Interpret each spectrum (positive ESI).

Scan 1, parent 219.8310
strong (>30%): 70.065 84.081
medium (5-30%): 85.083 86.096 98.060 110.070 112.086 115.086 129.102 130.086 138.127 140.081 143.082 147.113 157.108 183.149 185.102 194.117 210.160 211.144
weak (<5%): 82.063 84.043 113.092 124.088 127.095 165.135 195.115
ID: Formula: undetermined. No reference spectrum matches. Eluted at 0.4 min.

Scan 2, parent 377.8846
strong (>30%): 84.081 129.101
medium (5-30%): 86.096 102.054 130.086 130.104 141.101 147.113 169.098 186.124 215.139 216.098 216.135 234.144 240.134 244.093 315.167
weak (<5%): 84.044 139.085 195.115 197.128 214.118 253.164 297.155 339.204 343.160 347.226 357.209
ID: Fragments with one fitting formula: 147.113 C6H15N2O2+, 86.096 C5H12N+, 84.081 C5H10N+. Possible markers: 84.081 (lysine or pipecolate immonium). Formula: undetermined. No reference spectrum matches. Eluted at 0.5 min.

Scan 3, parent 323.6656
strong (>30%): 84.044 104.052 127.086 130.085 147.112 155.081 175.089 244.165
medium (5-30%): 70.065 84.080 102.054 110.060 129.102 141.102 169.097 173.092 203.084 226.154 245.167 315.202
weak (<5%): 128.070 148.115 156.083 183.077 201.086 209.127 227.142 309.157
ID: Fragments with one fitting formula: 102.054 C4H8NO2+, 84.080 C5H10N+, 84.044 C4H6NO+, 70.065 C4H8N+. Possible markers: 84.080 (lysine or pipecolate immonium), 84.044 (glutamate or glutamine fragment), 70.065 (proline immonium). Formula: undetermined. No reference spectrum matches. Eluted at 0.5 min.

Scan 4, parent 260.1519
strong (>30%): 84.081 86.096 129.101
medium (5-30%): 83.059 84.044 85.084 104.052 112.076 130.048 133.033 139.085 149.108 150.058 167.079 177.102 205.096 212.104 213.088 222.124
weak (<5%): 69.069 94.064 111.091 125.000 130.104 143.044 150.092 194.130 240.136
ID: Ion C12H22NO5+, likely [M+H]+ of C12H21NO5; structure open. Likely class: Carboxylic acids and derivatives. A better scan would help confirm this. Estimated probability 0.81. Eluted at 0.6 min.

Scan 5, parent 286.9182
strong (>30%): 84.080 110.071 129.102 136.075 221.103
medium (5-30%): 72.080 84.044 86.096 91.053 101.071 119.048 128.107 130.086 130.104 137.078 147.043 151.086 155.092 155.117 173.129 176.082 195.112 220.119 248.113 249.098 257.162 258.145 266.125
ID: Fragments with one fitting formula: 86.096 C5H12N+, 84.080 C5H10N+, 84.044 C4H6NO+, 72.080 C4H10N+. Possible markers: 84.080 (lysine or pipecolate immonium), 84.044 (glutamate or glutamine fragment). Formula: undetermined. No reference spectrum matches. Eluted at 0.6 min.

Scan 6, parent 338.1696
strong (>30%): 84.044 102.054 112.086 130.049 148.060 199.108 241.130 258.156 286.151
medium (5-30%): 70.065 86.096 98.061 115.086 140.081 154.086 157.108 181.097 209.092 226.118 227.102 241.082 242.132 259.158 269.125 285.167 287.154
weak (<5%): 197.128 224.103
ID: Fragments with one fitting formula: 157.108 C6H13N4O+, 130.049 C5H8NO3+, 112.086 C5H10N3+, 102.054 C4H8NO2+, 84.044 C4H6NO+. Possible markers: 84.044 (glutamate or glutamine fragment). Formula: undetermined. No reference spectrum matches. Eluted at 0.6 min.

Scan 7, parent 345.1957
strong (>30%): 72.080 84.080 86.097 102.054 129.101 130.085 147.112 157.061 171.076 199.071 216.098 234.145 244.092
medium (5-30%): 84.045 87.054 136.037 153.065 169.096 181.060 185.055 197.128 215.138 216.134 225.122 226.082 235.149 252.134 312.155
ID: Fragments with one fitting formula: 157.061 C6H9N2O3+, 147.112 C6H15N2O2+, 102.054 C4H8NO2+, 86.097 C5H12N+, 84.080 C5H10N+. Possible markers: 86.097 (leucine or isoleucine immonium), 84.080 (lysine or pipecolate immonium). Formula: undetermined. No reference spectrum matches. Eluted at 0.6 min.

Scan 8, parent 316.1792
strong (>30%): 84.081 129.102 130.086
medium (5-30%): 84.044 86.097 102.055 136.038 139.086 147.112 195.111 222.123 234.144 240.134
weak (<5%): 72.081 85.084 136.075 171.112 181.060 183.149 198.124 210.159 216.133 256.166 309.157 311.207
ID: Fragments with one fitting formula: 147.112 C6H15N2O2+, 102.055 C4H8NO2+, 86.097 C5H12N+, 84.081 C5H10N+, 84.044 C4H6NO+. Possible markers: 84.081 (lysine or pipecolate immonium). Ranked ion formulas (unconfirmed): C16H22N5O2+, score 0.21. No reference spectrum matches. Eluted at 0.7 min.

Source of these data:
Species: Mus musculus
Mass spectrometer: impact
Preparation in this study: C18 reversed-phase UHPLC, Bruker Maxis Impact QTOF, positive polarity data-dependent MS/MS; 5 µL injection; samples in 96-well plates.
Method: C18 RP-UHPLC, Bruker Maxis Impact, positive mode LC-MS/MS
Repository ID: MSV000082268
